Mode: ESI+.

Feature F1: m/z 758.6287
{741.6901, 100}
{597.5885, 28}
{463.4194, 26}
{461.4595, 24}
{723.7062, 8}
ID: Composition C47H84NO6+; not identified further. A better scan would help confirm this. Some main peaks are unassigned, so the spectrum may be mixed. tR 1456 s.

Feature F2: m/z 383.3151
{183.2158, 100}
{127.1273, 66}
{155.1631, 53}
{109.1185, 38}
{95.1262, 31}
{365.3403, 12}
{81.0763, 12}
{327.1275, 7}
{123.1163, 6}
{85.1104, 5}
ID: Composition C23H43O4+; not identified further. A better scan would help confirm this. tR 1429 s.

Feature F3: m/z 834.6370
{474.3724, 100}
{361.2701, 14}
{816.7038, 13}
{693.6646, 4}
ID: Likely the lipid PE 44:4 (C49H90NO8P, [M+H-H2O]+). A better scan would help confirm this. Confidence 0.73. tR 1439 s.
Assigned peaks: 474.3724 C26H53NO4P+

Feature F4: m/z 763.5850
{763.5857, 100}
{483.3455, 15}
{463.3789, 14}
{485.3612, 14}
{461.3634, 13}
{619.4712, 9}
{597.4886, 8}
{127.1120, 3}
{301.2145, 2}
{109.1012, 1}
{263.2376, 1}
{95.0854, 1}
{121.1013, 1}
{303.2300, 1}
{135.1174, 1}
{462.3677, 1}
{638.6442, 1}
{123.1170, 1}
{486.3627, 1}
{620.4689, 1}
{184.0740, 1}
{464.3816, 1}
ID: Ion formula probably C47H80NaO6+. tR 1459 s.
Assigned peaks: 95.0854 C7H11+; 109.1012 C8H13+; 121.1013 C9H13+; 123.1170 C9H15+; 127.1120 C8H15O+; 135.1174 C10H15+; 263.2376 C18H31O+; 301.2145 C18H30NaO2+; 303.2300 C18H32NaO2+; 461.3634 C29H49O4+; 463.3789 C29H51O4+; 619.4712 C39H64NaO4+; 763.5857 C47H80NaO6+ precursor

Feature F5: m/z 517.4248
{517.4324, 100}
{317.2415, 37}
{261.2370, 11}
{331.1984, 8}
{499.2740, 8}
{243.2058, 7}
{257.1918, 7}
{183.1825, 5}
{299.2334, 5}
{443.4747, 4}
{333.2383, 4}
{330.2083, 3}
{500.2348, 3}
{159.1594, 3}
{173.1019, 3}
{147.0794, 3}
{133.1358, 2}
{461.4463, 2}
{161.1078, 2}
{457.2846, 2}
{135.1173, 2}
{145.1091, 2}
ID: Small ions: 161.1078 C10H13N2+, 135.1173 C10H15+. Formula: undetermined. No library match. tR 1442 s.

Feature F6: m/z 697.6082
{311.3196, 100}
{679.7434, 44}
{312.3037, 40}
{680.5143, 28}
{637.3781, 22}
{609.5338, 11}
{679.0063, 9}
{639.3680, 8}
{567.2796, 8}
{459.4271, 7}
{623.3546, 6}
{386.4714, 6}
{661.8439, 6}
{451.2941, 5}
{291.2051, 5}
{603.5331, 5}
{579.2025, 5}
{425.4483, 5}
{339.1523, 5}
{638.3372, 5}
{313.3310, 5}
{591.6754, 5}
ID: Ion formula probably C41H81N2O6+. Another ion of the same compound would help confirm this. Confidence 0.69. tR 1466 s.
Assigned peaks: 425.4483 C27H57N2O+; 609.5338 C40H69N2O2+ (CH12O4 lost)

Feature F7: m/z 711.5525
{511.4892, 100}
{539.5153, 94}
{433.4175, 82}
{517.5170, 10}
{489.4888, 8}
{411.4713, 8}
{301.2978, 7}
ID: Ion formula probably C43H76NaO6+. tR 1438 s.
Assigned peaks: 511.4892 C36H63O+; 539.5153 C36H68NaO+

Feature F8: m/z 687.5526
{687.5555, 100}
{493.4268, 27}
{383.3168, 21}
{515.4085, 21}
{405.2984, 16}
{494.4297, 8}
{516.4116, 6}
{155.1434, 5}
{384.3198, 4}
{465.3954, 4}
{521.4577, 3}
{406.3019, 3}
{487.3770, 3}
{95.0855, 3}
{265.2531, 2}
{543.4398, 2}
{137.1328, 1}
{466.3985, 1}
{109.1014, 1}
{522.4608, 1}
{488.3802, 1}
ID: Ion formula probably C41H76NaO6+. tR 1468 s.
Assigned peaks: 95.0855 C7H11+; 137.1328 C10H17+; 155.1434 C10H19O+; 265.2531 C18H33O+; 383.3168 C23H43O4+; 465.3954 C29H53O4+; 487.3770 C29H52NaO4+; 493.4268 C31H57O4+; 515.4085 C31H56NaO4+; 521.4577 C33H61O4+; 543.4398 C33H60NaO4+; 687.5555 C41H76NaO6+ precursor

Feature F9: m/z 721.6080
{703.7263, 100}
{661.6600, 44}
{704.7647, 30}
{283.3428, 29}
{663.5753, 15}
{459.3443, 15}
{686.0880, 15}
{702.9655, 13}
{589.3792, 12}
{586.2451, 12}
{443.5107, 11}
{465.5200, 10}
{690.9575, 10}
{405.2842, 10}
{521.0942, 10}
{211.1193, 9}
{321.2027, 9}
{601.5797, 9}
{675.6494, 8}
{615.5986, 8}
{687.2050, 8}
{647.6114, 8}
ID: Composition C43H81N2O6+; not identified further. Another ion of the same compound would help confirm this. tR 1427 s.

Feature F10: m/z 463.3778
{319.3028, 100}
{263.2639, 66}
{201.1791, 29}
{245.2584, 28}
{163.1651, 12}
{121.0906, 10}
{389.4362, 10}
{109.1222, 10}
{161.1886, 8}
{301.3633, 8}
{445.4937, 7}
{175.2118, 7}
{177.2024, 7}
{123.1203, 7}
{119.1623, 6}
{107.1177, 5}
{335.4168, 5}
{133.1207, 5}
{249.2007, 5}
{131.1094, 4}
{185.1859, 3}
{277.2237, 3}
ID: Composition C29H51O4+; not identified further. A better scan would help confirm this. tR 1428 s.

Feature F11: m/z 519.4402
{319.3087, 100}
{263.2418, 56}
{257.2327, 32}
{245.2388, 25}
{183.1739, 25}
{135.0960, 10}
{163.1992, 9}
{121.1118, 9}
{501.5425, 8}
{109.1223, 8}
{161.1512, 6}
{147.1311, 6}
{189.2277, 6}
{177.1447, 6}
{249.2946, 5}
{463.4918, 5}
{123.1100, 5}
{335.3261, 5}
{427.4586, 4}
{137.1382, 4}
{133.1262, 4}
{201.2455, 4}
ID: Ion formula probably C33H59O4+. tR 1427 s.

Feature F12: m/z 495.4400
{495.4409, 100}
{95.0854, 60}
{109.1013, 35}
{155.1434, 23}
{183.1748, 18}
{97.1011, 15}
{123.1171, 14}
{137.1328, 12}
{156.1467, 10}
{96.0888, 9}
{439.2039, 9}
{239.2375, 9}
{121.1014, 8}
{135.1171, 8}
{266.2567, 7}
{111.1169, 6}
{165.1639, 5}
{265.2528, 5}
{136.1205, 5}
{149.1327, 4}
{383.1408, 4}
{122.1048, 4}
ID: Ion formula probably C31H59O4+. tR 1470 s.
Assigned peaks: 95.0854 C7H11+; 97.1011 C7H13+; 109.1013 C8H13+; 111.1169 C8H15+; 121.1014 C9H13+; 123.1171 C9H15+; 135.1171 C10H15+; 137.1328 C10H17+; 149.1327 C11H17+; 155.1434 C10H19O+; 165.1639 C12H21+; 183.1748 C12H23O+; 239.2375 C16H31O+; 265.2528 C18H33O+; 495.4409 C31H59O4+ precursor

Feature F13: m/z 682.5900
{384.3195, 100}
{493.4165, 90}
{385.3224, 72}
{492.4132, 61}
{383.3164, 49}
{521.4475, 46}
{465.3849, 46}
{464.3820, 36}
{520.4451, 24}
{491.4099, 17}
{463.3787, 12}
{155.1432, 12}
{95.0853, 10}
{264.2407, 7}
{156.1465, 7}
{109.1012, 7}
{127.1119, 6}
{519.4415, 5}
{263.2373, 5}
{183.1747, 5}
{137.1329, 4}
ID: Small ions: 155.1432 C10H19O+, 127.1119 C8H15O+, 109.1012 C8H13+, 95.0853 C7H11+. Formula: undetermined. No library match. tR 1425 s.

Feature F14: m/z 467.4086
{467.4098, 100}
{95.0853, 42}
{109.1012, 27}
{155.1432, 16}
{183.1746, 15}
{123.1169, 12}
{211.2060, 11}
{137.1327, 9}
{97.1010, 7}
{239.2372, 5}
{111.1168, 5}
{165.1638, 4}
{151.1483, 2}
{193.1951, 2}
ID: Ion formula probably C29H55O4+. Confidence 0.66. tR 1465 s.
Assigned peaks: 95.0853 C7H11+; 97.1010 C7H13+; 109.1012 C8H13+; 111.1168 C8H15+; 123.1169 C9H15+; 137.1327 C10H17+; 155.1432 C10H19O+; 165.1638 C12H21+; 183.1746 C12H23O+; 211.2060 C14H27O+; 239.2372 C16H31O+; 467.4098 C29H55O4+ precursor

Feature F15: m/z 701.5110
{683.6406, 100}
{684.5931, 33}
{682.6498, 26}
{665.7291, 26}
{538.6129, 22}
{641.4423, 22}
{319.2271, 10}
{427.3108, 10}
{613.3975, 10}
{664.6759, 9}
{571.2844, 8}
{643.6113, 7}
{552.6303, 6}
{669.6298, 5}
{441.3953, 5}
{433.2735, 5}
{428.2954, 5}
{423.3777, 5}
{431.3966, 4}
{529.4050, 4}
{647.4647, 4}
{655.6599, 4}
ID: Ion formula probably C41H74KO6+. Another ion of the same compound would help confirm this. tR 1430 s.

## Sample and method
Source: Homo sapiens
MS platform: LTQ Velos ETD
Clinical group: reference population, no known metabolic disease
Method: LC-MS/MS lipidomics positive mode
Material: blood plasma
Data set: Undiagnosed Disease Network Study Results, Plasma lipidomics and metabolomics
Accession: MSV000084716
